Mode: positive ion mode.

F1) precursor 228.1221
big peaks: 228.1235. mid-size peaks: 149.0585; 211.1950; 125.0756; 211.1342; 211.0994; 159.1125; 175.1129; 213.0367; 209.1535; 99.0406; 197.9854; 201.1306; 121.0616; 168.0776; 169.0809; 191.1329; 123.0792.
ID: Tentative composition C11H18NO4+. This ion alone may not settle the call. RT = 2.3 min

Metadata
Source: Homo sapiens
Acquired on: maXis
Run details: method: reverse phase C18, positive ESI, Maxis Impact II; clinical group: healthy; time: Week 3; material: skin swab, armpit
Data set: Lululemon clothes study
Repository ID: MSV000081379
